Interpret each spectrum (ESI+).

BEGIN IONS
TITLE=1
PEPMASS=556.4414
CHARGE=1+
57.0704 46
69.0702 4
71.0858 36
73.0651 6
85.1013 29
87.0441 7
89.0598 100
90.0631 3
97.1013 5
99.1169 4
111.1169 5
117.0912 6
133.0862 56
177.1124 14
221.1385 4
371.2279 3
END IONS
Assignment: Likely Octaethylene glycol monododecyl ether, CCCCCCCCCCCCOCCOCCOCCOCCOCCOCCOCCOCCO or a close isomer (C28H58O9, [M+NH4]+). Likely class: Organooxygen compounds. Confidence 0.74. Observed at 5.7 min.
Candidates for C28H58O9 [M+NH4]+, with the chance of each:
  Octaethylene glycol monododecyl ether, CCCCCCCCCCCCOCCOCCOCCOCCOCCOCCOCCOCCO: 0.74
  other: 0.26
Fragment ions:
  177.1124 C8H17O4+
  133.0862 C6H13O3+
  117.0912 C6H13O2+
  111.1169 C8H15+
  99.1169 C7H15+
  97.1013 C7H13+
  89.0598 C4H9O2+
  87.0441 C4H7O2+
  85.1013 C6H13+
  73.0651 C4H9O+
  71.0858 C5H11+
  69.0702 C5H9+
  57.0704 C4H9+

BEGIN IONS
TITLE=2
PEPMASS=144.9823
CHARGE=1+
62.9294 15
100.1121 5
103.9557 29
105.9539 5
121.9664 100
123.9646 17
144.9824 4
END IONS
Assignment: Likely inorganic or metal-containing ion. Confidence 0.80. Observed at 5.7 min.

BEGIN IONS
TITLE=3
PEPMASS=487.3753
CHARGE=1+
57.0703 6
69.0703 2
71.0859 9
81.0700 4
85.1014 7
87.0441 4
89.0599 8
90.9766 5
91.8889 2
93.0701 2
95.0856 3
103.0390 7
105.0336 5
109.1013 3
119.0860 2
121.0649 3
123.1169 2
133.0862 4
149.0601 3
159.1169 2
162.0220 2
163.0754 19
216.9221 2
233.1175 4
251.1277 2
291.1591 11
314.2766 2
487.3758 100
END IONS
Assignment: Low-mass fragments fit 159.1169 C12H15+, 133.0862 C6H13O3+, 123.1169 C9H15+, 121.0649 C8H9O+, 119.0860 C9H11+, 109.1013 C8H13+, 103.0390 C4H7O3+, 95.0856 C7H11+, 93.0701 C7H9+, 89.0599 C4H9O2+, 87.0441 C4H7O2+, 85.1014 C6H13+, 81.0700 C6H9+, 71.0859 C5H11+, 69.0703 C5H9+, 57.0703 C4H9+. Ranked ion formulas (unconfirmed): C26H51N2O6+ 0.14. Observed at 5.7 min.

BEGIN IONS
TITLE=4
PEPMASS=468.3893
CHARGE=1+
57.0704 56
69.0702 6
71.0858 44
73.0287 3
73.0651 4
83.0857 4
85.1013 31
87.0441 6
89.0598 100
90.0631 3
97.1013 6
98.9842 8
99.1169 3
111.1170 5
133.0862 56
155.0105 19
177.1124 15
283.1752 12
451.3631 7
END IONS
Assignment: Tentatively Hexaethylene glycol monododecyl ether, CCCCCCCCCCCCOCCOCCOCCOCCOCCOCCO or a related isomer (C24H50O7, [M+NH4]+). Confidence 0.56. Observed at 5.7 min.
Candidates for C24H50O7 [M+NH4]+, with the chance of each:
  Hexaethylene glycol monododecyl ether, CCCCCCCCCCCCOCCOCCOCCOCCOCCOCCO: 0.56
  other: 0.44
Fragment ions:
  451.3631 C24H51O7+ (loss of NH3)
  283.1752 C12H27O7+
  111.1170 C8H15+
  97.1013 C7H13+
  87.0441 C4H7O2+
  85.1013 C6H13+
  83.0857 C6H11+
  71.0858 C5H11+
  69.0702 C5H9+
  57.0704 C4H9+

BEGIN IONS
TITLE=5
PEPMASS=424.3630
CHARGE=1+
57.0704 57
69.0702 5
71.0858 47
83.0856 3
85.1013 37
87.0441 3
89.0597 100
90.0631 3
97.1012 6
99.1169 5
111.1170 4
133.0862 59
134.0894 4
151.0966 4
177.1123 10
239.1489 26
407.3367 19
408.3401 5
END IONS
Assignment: Tentatively Laureth-5, CCCCCCCCCCCCOCCOCCOCCOCCOCCO or a related isomer (C22H46O6, [M+NH4]+). Likely class: Organooxygen compounds. Confidence 0.69. Observed at 5.7 min.
Candidates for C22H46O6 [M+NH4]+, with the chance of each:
  Laureth-5, CCCCCCCCCCCCOCCOCCOCCOCCOCCO: 0.69
  CCCCCC(C)CCCCCOCCOCCOCCOCCOCCO: 0.07
  CCCCCCCCC(C)CCOCCOCCOCCOCCOCCO: 0.06
  CCCCCCC(C)CCCCOCCOCCOCCOCCOCCO: 0.03
  other: 0.15
Fragment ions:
  407.3367 C22H47O6+ (loss of NH3)
  239.1489 C10H23O6+
  151.0966 C6H15O4+
  111.1170 C8H15+
  99.1169 C7H15+
  97.1012 C7H13+
  85.1013 C6H13+
  71.0858 C5H11+
  69.0702 C5H9+
  57.0704 C4H9+

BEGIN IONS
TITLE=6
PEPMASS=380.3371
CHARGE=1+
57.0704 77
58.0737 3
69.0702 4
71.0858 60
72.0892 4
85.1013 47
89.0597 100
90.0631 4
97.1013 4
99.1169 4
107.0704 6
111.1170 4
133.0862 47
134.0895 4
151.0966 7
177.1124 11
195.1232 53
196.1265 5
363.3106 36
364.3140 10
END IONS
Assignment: Likely 3,6,9,12-Tetraoxatetracosan-1-ol, CCCCCCCCCCCCOCCOCCOCCOCCO or a close isomer (C20H42O5, [M+NH4]+). Confidence 0.79. Observed at 5.7 min.
Candidates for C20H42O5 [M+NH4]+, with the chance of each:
  3,6,9,12-Tetraoxatetracosan-1-ol, CCCCCCCCCCCCOCCOCCOCCOCCO: 0.79
  2-[2-[2-[2-(5-methylundecoxy)ethoxy]ethoxy]ethoxy]ethanol, CCCCCCC(C)CCCCOCCOCCOCCOCCO: 0.05
  other: 0.16
Fragment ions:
  363.3106 C20H43O5+ (loss of NH3)
  195.1232 C8H19O5+
  151.0966 C6H15O4+
  107.0704 C4H11O3+
  85.1013 C6H13+
  71.0858 C5H11+
  69.0702 C5H9+
  57.0704 C4H9+

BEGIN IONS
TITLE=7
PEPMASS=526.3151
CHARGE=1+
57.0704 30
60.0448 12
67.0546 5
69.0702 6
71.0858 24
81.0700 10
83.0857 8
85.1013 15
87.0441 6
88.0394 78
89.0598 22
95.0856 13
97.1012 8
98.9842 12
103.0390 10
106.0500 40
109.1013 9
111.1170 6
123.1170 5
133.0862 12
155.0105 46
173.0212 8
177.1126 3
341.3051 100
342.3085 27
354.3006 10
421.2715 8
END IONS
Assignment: A weak lead: LPS 18:0, C24H48NO9P, [M+H]+. Confidence 0.68. Observed at 5.7 min.
Fragment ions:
  421.2715 C21H42O6P+
  354.3006 C21H40NO3+
  341.3051 C21H41O3+
  173.0212 C3H10O6P+
  155.0105 C3H8O5P+
  133.0862 C6H13O3+
  123.1170 C9H15+
  111.1170 C8H15+
  109.1013 C8H13+
  106.0500 C3H8NO3+
  103.0390 C4H7O3+
  98.9842 H4O4P+
  97.1012 C7H13+
  95.0856 C7H11+
  89.0598 C4H9O2+
  88.0394 C3H6NO2+
  87.0441 C4H7O2+
  85.1013 C6H13+
  83.0857 C6H11+
  81.0700 C6H9+
  71.0858 C5H11+
  69.0702 C5H9+
  67.0546 C5H7+
  60.0448 C2H6NO+
  57.0704 C4H9+

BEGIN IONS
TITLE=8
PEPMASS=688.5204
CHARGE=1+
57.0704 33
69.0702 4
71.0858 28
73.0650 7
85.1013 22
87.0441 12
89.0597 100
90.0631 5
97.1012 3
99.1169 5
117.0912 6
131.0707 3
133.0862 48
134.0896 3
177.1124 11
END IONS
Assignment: Tentatively CCCCCCCCCCCCOCCOCCOCCOCCOCCOCCOCCOCCOCCOCCOCCO or a related isomer (C34H70O12, [M+NH4]+). Confidence 0.57. Observed at 5.7 min.
Candidates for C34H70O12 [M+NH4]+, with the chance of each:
  CCCCCCCCCCCCOCCOCCOCCOCCOCCOCCOCCOCCOCCOCCOCCO: 0.57
  other: 0.43
Fragment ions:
  177.1124 C8H17O4+
  133.0862 C6H13O3+
  117.0912 C6H13O2+
  99.1169 C7H15+
  89.0597 C4H9O2+
  87.0441 C4H7O2+
  85.1013 C6H13+
  73.0650 C4H9O+
  71.0858 C5H11+
  57.0704 C4H9+

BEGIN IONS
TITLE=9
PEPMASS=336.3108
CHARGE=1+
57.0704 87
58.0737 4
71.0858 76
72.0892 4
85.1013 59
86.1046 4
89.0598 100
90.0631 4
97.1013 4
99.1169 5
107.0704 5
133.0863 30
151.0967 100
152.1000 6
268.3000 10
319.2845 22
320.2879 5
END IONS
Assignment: Likely Triethylene Glycol Monododecyl Ether, CCCCCCCCCCCCOCCOCCOCCO or a close isomer (C18H38O4, [M+NH4]+). Likely class: Organooxygen compounds. Confidence 0.79. Observed at 5.7 min.
Candidates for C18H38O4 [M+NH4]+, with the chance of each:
  Triethylene Glycol Monododecyl Ether, CCCCCCCCCCCCOCCOCCOCCO: 0.79
  2-[2-[2-(10-methylundecoxy)ethoxy]ethoxy]ethanol, CC(C)CCCCCCCCCOCCOCCOCCO: 0.03
  other: 0.18
Fragment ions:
  319.2845 C18H39O4+ (loss of NH3)
  151.0967 C6H15O4+
  107.0704 C4H11O3+
  99.1169 C7H15+
  85.1013 C6H13+
  71.0858 C5H11+
  57.0704 C4H9+

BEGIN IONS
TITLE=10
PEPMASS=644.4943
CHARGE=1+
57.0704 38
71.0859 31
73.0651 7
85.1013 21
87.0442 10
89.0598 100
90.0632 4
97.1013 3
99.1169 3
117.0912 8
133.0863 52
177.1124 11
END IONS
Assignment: Tentatively CCCCCCCCCCCCOCCOCCOCCOCCOCCOCCOCCOCCOCCOCCO or a related isomer (C32H66O11, [M+NH4]+). Confidence 0.54. Observed at 5.8 min.
Candidates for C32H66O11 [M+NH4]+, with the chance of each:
  CCCCCCCCCCCCOCCOCCOCCOCCOCCOCCOCCOCCOCCOCCO: 0.54
  other: 0.46
Fragment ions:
  177.1124 C8H17O4+
  133.0863 C6H13O3+
  117.0912 C6H13O2+
  89.0598 C4H9O2+
  87.0442 C4H7O2+
  85.1013 C6H13+
  73.0651 C4H9O+
  71.0859 C5H11+
  57.0704 C4H9+

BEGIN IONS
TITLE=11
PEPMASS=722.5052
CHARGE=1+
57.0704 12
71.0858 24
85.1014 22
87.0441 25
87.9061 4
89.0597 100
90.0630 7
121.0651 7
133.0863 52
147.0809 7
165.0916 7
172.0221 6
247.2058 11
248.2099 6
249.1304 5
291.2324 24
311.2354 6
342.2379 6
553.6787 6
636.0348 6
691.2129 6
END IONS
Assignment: Tentatively CCCCCCCCCc1ccc(OCCOCCOCCOCCOCCOCCOCCOCCOCCOCCOCCO)cc1 or a related isomer (C37H68O12, [M+NH4]+). Likely class: Phenol ethers. Confidence 0.52. Observed at 5.8 min.
Candidates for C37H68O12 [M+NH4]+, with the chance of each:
  CCCCCCCCCc1ccc(OCCOCCOCCOCCOCCOCCOCCOCCOCCOCCOCCO)cc1: 0.37
  CCCCCCC(C)(C)c1ccc(OCCOCCOCCOCCOCCOCCOCCOCCOCCOCCOCCO)cc1: 0.11
  CCC(C)CCC(CC)c1ccc(OCCOCCOCCOCCOCCOCCOCCOCCOCCOCCOCCO)cc1: 0.06
  other: 0.46
Fragment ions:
  291.2324 C19H31O2+
  247.2058 C17H27O+
  165.0916 C10H13O2+
  147.0809 C10H11O+
  133.0863 C6H13O3+
  121.0651 C8H9O+
  89.0597 C4H9O2+
  87.0441 C4H7O2+
  85.1014 C6H13+
  71.0858 C5H11+
  57.0704 C4H9+

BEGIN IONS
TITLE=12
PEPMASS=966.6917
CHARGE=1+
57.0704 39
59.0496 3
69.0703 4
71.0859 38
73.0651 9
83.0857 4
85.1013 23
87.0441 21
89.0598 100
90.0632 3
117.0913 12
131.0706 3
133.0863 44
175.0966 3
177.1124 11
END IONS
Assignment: Tentatively CCCCCCCCCCCCCOCCOCCOCCOCCOCCOCCOCCOCCOCCOCCOCCOCCOCCOCCOCCOCCOCCO or a related isomer (C47H96O18, [M+NH4]+). Confidence 0.51. Observed at 5.8 min.
Candidates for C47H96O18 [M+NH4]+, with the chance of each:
  CCCCCCCCCCCCCOCCOCCOCCOCCOCCOCCOCCOCCOCCOCCOCCOCCOCCOCCOCCOCCOCCO: 0.28
  CC(C)CCCCCCCCCCOCCOCCOCCOCCOCCOCCOCCOCCOCCOCCOCCOCCOCCOCCOCCOCCOCCO: 0.15
  other: 0.57
Fragment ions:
  177.1124 C8H17O4+
  133.0863 C6H13O3+
  117.0913 C6H13O2+
  89.0598 C4H9O2+
  87.0441 C4H7O2+
  85.1013 C6H13+
  73.0651 C4H9O+
  71.0859 C5H11+
  69.0703 C5H9+
  57.0704 C4H9+

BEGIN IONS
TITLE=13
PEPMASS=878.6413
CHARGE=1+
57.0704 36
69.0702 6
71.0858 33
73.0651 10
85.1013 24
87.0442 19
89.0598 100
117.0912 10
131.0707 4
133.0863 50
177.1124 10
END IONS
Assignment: Tentatively CCCCCCCCCCCCCOCCOCCOCCOCCOCCOCCOCCOCCOCCOCCOCCOCCOCCOCCOCCO or a related isomer (C43H88O16, [M+NH4]+). Confidence 0.51. Observed at 5.8 min.
Candidates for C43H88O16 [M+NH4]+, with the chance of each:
  CCCCCCCCCCCCCOCCOCCOCCOCCOCCOCCOCCOCCOCCOCCOCCOCCOCCOCCOCCO: 0.28
  CC(C)CCCCCCCCCCOCCOCCOCCOCCOCCOCCOCCOCCOCCOCCOCCOCCOCCOCCOCCO: 0.07
  other: 0.65
Fragment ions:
  177.1124 C8H17O4+
  133.0863 C6H13O3+
  131.0707 C6H11O3+
  117.0912 C6H13O2+
  89.0598 C4H9O2+
  87.0442 C4H7O2+
  85.1013 C6H13+
  73.0651 C4H9O+
  71.0858 C5H11+
  69.0702 C5H9+
  57.0704 C4H9+

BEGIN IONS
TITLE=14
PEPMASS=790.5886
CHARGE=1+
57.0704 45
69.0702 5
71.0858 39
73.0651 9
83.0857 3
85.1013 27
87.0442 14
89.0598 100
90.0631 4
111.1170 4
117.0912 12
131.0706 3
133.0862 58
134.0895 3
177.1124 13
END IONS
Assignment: Ion C39H84NO14+, likely [M+NH4]+ of C39H80O14; structure open. Confidence 0.90. Observed at 5.8 min.
Candidates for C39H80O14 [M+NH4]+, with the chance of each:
  CCCCCCCCCCCCCOCCOCCOCCOCCOCCOCCOCCOCCOCCOCCOCCOCCOCCO: 0.26
  CC(C)CCCCCCCCCCOCCOCCOCCOCCOCCOCCOCCOCCOCCOCCOCCOCCOCCO: 0.05
  other: 0.69
Fragment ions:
  177.1124 C8H17O4+
  133.0862 C6H13O3+
  117.0912 C6H13O2+
  89.0598 C4H9O2+
  87.0442 C4H7O2+
  85.1013 C6H13+
  73.0651 C4H9O+
  71.0858 C5H11+
  69.0702 C5H9+
  57.0704 C4H9+

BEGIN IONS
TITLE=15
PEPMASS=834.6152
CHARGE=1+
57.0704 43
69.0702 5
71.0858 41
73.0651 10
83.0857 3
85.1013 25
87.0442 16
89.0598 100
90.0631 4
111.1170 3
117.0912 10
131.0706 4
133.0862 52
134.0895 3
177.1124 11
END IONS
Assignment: Ion C41H88NO15+, likely [M+NH4]+ of C41H84O15; structure open. Confidence 0.83. Observed at 5.8 min.
Candidates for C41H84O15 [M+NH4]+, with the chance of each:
  CCCCCCCCCCCCCOCCOCCOCCOCCOCCOCCOCCOCCOCCOCCOCCOCCOCCOCCO: 0.28
  CC(C)CCCCCCCCCCOCCOCCOCCOCCOCCOCCOCCOCCOCCOCCOCCOCCOCCOCCO: 0.06
  other: 0.66
Fragment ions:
  177.1124 C8H17O4+
  133.0862 C6H13O3+
  117.0912 C6H13O2+
  89.0598 C4H9O2+
  87.0442 C4H7O2+
  85.1013 C6H13+
  73.0651 C4H9O+
  71.0858 C5H11+
  69.0702 C5H9+
  57.0704 C4H9+

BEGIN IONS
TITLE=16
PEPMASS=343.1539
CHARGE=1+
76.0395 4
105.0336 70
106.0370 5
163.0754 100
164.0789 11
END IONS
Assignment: Tentatively Di(propylene glycol) dibenzoate, CC(COCC(C)OC(=O)c1ccccc1)OC(=O)c1ccccc1 (C20H22O5, [M+H]+). Confidence 0.61. Observed at 5.8 min.
Candidates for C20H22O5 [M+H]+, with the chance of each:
  Di(propylene glycol) dibenzoate, CC(COCC(C)OC(=O)c1ccccc1)OC(=O)c1ccccc1: 0.61
  2-(2-benzoyloxypropoxy)propyl benzoate, CC(COC(=O)c1ccccc1)OCC(C)OC(=O)c1ccccc1: 0.11
  3-(3-benzoyloxypropoxy)propyl benzoate, O=C(OCCCOCCCOC(=O)c1ccccc1)c1ccccc1: 0.10
  2-(1-benzoyloxypropan-2-yloxy)propyl benzoate, CC(COC(=O)c1ccccc1)OC(C)COC(=O)c1ccccc1: 0.09
  other: 0.09
Fragment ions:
  163.0754 C10H11O2+
  105.0336 C7H5O+

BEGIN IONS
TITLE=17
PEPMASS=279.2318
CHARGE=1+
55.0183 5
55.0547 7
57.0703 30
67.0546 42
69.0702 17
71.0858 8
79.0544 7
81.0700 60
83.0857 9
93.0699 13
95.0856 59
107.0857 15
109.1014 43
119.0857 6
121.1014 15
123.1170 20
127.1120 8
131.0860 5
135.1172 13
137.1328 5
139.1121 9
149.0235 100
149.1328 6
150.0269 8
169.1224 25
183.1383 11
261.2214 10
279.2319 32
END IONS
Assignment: Composition C18H31O2+; not identified further. Confidence 1.00. Observed at 5.8 min.
Fragment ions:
  279.2319 precursor
  261.2214 C18H29O+ (loss of H2O)
  183.1383 C11H19O2+ (loss of C7H12)
  169.1224 C10H17O2+
  149.1328 C11H17+
  139.1121 C9H15O+
  137.1328 C10H17+
  135.1172 C10H15+
  131.0860 C10H11+
  127.1120 C8H15O+
  123.1170 C9H15+
  121.1014 C9H13+
  119.0857 C9H11+
  109.1014 C8H13+
  107.0857 C8H11+
  95.0856 C7H11+
  93.0699 C7H9+
  83.0857 C6H11+
  81.0700 C6H9+
  79.0544 C6H7+
  71.0858 C5H11+
  69.0702 C5H9+
  67.0546 C5H7+
  57.0703 C4H9+
  55.0547 C4H7+
  55.0183 C3H3O+

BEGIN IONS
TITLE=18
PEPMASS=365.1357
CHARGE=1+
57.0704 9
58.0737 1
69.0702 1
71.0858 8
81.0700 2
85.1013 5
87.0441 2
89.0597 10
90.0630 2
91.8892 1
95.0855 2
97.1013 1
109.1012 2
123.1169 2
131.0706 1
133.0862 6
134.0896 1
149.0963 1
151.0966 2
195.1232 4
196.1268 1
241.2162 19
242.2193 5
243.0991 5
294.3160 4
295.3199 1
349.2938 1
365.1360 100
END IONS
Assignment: Ion C20H22NaO5+, likely [M+Na]+ of C20H22O5; structure open. This scan alone may not settle the call. Confidence 0.78. Observed at 5.8 min.
Candidates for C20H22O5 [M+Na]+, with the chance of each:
  3-(3-benzoyloxypropoxy)propyl benzoate, O=C(OCCCOCCCOC(=O)c1ccccc1)c1ccccc1: 0.33
  other: 0.67
Fragment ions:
  365.1360 precursor
  243.0991 C13H16NaO3+
  151.0966 C6H15O4+
  149.0963 C10H13O+
  131.0706 C6H11O3+
  123.1169 C9H15+
  109.1012 C8H13+
  97.1013 C7H13+
  95.0855 C7H11+
  87.0441 C4H7O2+
  85.1013 C6H13+
  81.0700 C6H9+
  71.0858 C5H11+
  69.0702 C5H9+
  57.0704 C4H9+

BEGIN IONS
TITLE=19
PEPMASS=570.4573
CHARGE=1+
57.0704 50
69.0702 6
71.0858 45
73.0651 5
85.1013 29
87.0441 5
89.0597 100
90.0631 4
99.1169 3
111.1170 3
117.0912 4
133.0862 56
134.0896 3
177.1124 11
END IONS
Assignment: Tentatively CCCCCCCCCCCCCOCCOCCOCCOCCOCCOCCOCCOCCO or a related isomer (C29H60O9, [M+NH4]+). Confidence 0.52. Observed at 5.9 min.
Candidates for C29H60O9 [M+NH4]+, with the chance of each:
  CCCCCCCCCCCCCOCCOCCOCCOCCOCCOCCOCCOCCO: 0.41
  CC(C)CCCCCCCCCCOCCOCCOCCOCCOCCOCCOCCOCCO: 0.10
  other: 0.49
Fragment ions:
  177.1124 C8H17O4+
  133.0862 C6H13O3+
  117.0912 C6H13O2+
  89.0597 C4H9O2+
  87.0441 C4H7O2+
  85.1013 C6H13+
  73.0651 C4H9O+
  71.0858 C5H11+
  69.0702 C5H9+
  57.0704 C4H9+

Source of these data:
Species: Homo sapiens
Acquired on: Q Exactive
Study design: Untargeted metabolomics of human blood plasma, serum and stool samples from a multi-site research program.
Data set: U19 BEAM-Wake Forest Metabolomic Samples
Keywords: Serum, Plasma, Fecal
Accession: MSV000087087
